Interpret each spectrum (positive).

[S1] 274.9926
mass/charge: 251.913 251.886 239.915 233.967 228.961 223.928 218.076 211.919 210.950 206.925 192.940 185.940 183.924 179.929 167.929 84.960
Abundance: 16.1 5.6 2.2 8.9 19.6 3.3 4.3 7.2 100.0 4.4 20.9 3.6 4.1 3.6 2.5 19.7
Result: Reads as inorganic or metal-containing ion. tR 24.1 min.

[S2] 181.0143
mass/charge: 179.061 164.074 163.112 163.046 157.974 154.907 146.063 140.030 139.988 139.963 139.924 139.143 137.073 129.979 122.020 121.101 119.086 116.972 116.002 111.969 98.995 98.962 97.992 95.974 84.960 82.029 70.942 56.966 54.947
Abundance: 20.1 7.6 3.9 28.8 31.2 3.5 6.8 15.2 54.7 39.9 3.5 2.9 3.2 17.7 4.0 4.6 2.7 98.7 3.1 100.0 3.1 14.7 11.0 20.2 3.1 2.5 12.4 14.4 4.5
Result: Reads as inorganic or metal-containing ion. This scan alone may not settle the call. tR 24.1 min.

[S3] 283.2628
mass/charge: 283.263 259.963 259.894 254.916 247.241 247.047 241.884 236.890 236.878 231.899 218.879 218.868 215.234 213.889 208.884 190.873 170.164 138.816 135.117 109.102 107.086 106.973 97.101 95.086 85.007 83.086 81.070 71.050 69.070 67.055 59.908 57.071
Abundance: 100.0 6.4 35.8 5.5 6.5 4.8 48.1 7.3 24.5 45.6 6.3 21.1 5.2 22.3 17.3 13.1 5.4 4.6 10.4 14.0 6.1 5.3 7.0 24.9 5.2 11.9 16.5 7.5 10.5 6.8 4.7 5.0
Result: Best ion formula, uncertain: C18H35O2+. Much of the strong signal is not assigned to this ion. tR 24.1 min.

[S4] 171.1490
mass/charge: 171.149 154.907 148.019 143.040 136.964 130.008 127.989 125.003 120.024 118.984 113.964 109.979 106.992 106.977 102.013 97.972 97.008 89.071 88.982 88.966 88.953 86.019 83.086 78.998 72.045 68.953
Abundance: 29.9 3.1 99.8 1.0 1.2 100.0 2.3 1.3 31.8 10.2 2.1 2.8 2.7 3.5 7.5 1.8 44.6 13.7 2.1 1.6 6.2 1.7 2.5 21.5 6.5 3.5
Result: The ion is C9H19N2O+. Much of the strong signal is not assigned to this ion. tR 24.1 min.

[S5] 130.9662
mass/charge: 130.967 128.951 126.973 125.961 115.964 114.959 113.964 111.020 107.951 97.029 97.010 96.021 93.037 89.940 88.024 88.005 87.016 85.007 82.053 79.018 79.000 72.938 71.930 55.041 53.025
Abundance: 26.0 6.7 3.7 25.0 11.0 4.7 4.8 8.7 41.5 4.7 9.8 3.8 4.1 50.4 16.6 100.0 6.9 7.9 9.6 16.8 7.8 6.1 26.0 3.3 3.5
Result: Reads as inorganic or metal-containing ion. This scan alone may not settle the call. tR 24.1 min.

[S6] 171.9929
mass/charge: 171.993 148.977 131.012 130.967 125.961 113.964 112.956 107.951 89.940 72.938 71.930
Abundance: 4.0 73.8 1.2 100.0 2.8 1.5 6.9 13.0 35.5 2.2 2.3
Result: Reads as inorganic or metal-containing ion. tR 24.1 min.

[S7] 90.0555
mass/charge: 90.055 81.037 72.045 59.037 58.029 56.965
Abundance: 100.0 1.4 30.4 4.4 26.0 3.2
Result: Ion C3H8NO2+, likely [M+H]+ of C3H7NO2; structure open. tR 24.2 min.
Peaks:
  m/z 58.029 C2H4NO+ loss of CH4O
  m/z 72.045 C3H6NO+ loss of H2O
  m/z 90.055 C3H8NO2+ precursor
Chance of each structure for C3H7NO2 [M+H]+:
  Alanine, CC(N)C(=O)O (22%)
  methoxyacetamide, COCC(N)=O (3%)
  2-aminocyclopropane-1,1-diol, NC1CC1(O)O (3%)
  something else (72%)

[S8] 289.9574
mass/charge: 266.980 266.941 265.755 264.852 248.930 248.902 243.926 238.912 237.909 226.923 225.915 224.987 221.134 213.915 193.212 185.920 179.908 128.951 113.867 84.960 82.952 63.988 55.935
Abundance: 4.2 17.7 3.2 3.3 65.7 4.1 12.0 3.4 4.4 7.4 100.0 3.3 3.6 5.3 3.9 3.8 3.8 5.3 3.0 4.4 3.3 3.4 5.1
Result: Reads as inorganic or metal-containing ion. tR 24.2 min.

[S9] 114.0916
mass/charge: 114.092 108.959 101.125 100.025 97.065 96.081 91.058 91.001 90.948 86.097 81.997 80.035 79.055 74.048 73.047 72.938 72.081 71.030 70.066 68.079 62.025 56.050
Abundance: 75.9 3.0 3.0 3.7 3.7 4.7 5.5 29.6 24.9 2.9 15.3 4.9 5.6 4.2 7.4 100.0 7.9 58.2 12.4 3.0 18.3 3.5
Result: Best ion formula, uncertain: C6H12NO+. The call may need more than this one scan. Much of the strong signal is not assigned to this ion. tR 24.2 min.

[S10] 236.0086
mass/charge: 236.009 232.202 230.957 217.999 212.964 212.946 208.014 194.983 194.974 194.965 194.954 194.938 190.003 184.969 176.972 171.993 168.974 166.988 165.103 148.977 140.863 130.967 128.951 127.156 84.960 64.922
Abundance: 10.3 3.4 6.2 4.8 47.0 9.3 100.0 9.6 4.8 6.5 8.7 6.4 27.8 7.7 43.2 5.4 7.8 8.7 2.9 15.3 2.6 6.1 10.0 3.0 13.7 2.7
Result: Reads as inorganic or metal-containing ion. tR 24.2 min.

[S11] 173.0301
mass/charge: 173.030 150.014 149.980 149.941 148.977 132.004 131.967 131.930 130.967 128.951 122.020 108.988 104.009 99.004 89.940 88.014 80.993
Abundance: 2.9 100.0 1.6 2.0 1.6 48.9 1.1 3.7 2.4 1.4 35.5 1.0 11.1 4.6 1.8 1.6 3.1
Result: Reads as inorganic or metal-containing ion. This scan alone may not settle the call. tR 24.2 min.

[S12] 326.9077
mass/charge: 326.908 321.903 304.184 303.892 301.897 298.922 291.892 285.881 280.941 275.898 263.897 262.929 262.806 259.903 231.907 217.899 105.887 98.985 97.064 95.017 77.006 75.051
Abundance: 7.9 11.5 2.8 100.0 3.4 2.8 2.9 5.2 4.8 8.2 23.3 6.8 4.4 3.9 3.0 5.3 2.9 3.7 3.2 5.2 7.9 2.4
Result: Reads as inorganic or metal-containing ion. tR 24.2 min.

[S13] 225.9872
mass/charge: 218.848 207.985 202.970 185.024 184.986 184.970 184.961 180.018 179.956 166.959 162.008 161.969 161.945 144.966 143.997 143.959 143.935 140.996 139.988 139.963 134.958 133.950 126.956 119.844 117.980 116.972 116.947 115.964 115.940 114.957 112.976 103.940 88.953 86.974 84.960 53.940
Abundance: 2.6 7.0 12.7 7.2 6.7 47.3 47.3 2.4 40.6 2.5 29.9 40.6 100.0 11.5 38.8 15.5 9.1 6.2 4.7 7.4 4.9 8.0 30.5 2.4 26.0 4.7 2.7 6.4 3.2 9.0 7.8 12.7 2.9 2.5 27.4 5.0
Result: Reads as inorganic or metal-containing ion. tR 24.2 min.

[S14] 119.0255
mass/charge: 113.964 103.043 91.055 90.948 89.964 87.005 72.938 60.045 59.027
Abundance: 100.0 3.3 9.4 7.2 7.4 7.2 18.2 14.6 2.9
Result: Reads as inorganic or metal-containing ion. tR 24.2 min.

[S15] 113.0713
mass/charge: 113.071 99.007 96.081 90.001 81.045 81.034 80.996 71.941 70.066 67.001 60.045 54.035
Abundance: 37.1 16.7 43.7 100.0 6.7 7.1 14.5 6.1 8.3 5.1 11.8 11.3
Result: Best ion formula, uncertain: C5H9N2O+. The call may need more than this one scan. Much of the strong signal is not assigned to this ion. tR 24.2 min.

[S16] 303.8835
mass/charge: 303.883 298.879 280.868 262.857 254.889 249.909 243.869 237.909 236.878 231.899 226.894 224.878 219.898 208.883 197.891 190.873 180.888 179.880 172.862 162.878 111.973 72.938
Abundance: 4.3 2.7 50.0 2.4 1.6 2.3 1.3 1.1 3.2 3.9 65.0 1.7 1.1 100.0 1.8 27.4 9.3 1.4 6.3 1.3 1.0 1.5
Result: Reads as inorganic or metal-containing ion. tR 24.2 min.

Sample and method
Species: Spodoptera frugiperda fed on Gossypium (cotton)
Mass spectrometer: Q Exactive
Preparation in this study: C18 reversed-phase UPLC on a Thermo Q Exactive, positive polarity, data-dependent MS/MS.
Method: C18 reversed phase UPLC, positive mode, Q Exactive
Material: larval faeces
Project: Massive Cotton pos gutcontent faeces
